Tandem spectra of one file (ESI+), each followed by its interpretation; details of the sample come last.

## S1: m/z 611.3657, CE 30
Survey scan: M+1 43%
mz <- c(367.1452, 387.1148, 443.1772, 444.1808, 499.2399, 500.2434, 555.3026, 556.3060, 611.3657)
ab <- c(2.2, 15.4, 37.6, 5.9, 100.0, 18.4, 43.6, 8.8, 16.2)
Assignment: Mass differences fit C4H8 to 555.3026. Peaks explained: 555.3026 C36H44O3P+, 499.2399 C32H36O3P+, 443.1772 C28H28O3P+, 387.1148 C24H20O3P+. Best ion formula, uncertain: C40H52O3P+. Confidence 0.66. Retention 5.8 min.
Possible structures for C40H51O3P [M+H]+ (probability): CC(C)(C)c1ccc(OP(Oc2ccc(-c3ccccc3)cc2)Oc2ccc(C(C)(C)C)cc2C(C)(C)C)c(C(C)(C)C)c1 (in silico): 0.10 | not listed: 0.90

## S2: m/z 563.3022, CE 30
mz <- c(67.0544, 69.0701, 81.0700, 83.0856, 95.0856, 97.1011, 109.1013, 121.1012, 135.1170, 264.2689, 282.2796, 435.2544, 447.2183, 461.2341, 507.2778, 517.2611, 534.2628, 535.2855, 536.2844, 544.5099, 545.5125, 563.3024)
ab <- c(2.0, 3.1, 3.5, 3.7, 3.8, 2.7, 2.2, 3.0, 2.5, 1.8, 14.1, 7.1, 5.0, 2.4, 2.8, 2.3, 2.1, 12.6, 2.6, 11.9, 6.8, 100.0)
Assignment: Fragments with one fitting formula: 95.0856 C7H11+, 83.0856 C6H11+, 81.0700 C6H9+. The spectrum may be mixed. Retention 5.9 min.

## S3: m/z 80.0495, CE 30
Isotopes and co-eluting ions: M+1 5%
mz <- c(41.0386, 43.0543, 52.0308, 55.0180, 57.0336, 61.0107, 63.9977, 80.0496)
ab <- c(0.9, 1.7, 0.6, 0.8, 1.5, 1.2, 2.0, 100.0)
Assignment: Best ion formula, uncertain: C5H6N+. Retention 6.0 min.

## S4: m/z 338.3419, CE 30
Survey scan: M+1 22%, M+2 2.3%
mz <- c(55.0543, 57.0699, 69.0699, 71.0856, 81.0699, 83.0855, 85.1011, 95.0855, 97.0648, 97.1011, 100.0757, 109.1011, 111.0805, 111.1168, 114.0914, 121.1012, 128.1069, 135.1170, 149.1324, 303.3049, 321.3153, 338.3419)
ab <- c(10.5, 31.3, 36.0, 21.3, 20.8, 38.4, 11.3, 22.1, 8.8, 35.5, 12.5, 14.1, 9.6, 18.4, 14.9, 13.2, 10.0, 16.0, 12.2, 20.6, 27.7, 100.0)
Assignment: Mass differences fit NH3 to 321.3153, H2O + NH3 to 303.3049. Peaks explained: 83.0855 C6H11+, 69.0699 C5H9+. Likely formula C22H43NO ([M+H]+, ion C22H44NO+). Confidence 0.95. Retention 5.8 min.

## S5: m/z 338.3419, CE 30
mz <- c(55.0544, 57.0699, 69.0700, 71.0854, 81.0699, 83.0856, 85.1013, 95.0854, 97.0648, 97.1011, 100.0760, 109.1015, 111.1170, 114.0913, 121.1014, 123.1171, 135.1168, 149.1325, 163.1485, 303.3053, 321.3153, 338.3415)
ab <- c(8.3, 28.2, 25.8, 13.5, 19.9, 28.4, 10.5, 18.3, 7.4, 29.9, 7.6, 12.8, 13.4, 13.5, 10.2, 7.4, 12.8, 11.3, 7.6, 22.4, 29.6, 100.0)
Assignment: Mass differences fit NH3 to 321.3153, H2O + NH3 to 303.3053. Assigned ions: 321.3153 C22H41O+, 303.3053 C22H39+, 97.1011 C7H13+, 83.0856 C6H11+, 69.0700 C5H9+, 57.0699 C4H9+. Likely formula C22H43NO ([M+H]+, ion C22H44NO+). Class: Fatty Acyls. Confidence 0.94. The spectrum may be mixed. Retention 5.9 min.

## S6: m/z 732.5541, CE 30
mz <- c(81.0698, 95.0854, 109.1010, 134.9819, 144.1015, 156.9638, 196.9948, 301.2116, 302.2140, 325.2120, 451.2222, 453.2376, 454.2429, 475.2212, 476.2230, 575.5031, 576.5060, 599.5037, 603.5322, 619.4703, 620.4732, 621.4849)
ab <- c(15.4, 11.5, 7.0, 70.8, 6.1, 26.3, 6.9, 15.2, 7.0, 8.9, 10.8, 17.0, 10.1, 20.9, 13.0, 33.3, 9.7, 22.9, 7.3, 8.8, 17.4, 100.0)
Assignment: Fragment formulas: 621.4849 C34H70O7P+, 575.5031 C37H67O4+. Best ion formula, uncertain: C40H79NO8P+. The spectrum may be mixed. Retention 5.9 min.

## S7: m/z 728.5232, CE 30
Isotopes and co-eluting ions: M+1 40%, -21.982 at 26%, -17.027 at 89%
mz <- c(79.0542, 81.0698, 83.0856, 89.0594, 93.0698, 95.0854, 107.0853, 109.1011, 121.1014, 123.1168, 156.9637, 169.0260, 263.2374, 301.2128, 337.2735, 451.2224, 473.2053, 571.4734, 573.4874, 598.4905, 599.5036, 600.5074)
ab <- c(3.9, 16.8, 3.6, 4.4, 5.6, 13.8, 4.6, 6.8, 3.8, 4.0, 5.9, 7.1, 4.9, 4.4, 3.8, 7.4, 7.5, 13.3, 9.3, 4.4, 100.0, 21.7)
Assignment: Assigned ions: 599.5036 C39H67O4+, 95.0854 C7H11+, 81.0698 C6H9+. Likely CCCCCC=CCC=CCCCCCCCC(=O)OCC(COP(=O)(O)OC)OC(=O)CCCCCCCC=CCC=CCCCCC or a close isomer (C40H71O8P, [M+NH4]+). Confidence 0.71. Retention 5.9 min.
Possible structures for C40H71O8P [M+NH4]+ (probability): CCCCCC=CCC=CCCCCCCCC(=O)OCC(COP(=O)(O)OC)OC(=O)CCCCCCCC=CCC=CCCCCC: 0.71 | CCC=CCC=CCC=CCCCCCCCCCC(=O)OC(COC(=O)CCCCCCCC=CCCCCCC)COP(=O)(O)OC: 0.03 | not listed: 0.26

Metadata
Source: Medicago sativa (alfalfa silage)
MS platform: Thermo Orbitrap Exploris 120
Method: positive mode
Treatment: no inoculation (water spray control)
Material: alfalfa silage
Run details: chromatography: Reversed phase; Phenomenex Kinetex HILIC (50 x 2.1 mm, 2.6 μm); sample source: CK Silage; factor: No inoculation
Title: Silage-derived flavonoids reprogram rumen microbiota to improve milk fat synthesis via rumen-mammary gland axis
